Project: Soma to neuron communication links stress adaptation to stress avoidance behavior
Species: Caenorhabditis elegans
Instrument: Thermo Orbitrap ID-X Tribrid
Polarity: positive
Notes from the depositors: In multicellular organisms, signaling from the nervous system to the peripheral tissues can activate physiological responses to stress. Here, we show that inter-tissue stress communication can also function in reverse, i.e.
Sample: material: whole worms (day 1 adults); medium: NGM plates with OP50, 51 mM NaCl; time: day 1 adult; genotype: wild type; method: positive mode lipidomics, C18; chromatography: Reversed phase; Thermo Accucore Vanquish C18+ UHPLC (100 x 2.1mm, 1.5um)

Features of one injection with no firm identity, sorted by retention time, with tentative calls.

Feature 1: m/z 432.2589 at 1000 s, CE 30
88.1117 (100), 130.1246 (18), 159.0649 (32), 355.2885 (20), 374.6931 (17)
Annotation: Low-mass fragments fit 159.0649 C7H11O4+, 88.1117 C5H14N+. The spectrum may be mixed.

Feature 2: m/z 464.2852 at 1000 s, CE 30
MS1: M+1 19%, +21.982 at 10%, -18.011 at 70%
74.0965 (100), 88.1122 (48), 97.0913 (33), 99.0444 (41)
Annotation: Tentative composition C22H42NO9+. This ion alone may not settle the call. Estimated probability 0.69.
Assigned peaks: 99.0444 C5H7O2+; 88.1122 C5H14N+; 74.0965 C4H12N+

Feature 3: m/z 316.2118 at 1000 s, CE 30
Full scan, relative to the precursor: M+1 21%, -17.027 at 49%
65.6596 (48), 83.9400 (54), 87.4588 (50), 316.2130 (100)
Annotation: Tentative composition C16H30NO5+. This scan alone may not settle the call. Some main peaks are unassigned, so the spectrum may be mixed.

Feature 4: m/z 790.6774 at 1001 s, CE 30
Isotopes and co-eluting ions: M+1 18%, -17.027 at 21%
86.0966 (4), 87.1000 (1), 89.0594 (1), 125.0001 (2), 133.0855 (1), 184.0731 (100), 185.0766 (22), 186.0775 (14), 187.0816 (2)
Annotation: Tentative composition C44H93N3O6P+. This ion alone may not settle the call. Estimated probability 0.56.
Assigned peaks: 184.0731 C5H15NO4P+

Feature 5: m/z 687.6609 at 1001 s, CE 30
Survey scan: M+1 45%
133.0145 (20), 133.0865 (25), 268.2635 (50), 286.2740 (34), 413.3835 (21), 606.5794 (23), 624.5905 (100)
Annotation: Tentative formulas, best first: C41H87N2O5+ (score 0.76, explains 66%). Under C41H87N2O5+: fragments: 624.5905 C39H78NO4+, 606.5794 C39H76NO3+, 286.2740 C17H36NO2+, 268.2635 C17H34NO+.

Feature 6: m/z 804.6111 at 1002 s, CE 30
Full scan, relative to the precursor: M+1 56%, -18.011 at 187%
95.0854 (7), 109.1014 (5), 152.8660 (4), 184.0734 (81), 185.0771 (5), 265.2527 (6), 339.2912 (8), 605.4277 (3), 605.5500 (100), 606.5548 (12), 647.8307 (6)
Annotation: Tentative composition C44H87NO9P+. Estimated probability 0.53.
Assigned peaks: 605.5500 C39H73O4+; 265.2527 C18H33O+; 184.0734 C5H15NO4P+; 109.1014 C8H13+; 95.0854 C7H11+

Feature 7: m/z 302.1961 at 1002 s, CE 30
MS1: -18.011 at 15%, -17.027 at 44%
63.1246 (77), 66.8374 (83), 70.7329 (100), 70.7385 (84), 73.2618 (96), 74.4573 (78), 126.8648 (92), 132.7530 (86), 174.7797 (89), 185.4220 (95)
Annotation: Tentative composition C15H28NO5+. This scan alone may not settle the call. Some main peaks are unassigned, so the spectrum may be mixed.

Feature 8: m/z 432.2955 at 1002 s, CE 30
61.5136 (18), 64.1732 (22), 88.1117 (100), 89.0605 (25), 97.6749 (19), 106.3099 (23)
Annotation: Tentative composition C22H42NO7+. This scan alone may not settle the call. The spectrum may be mixed.
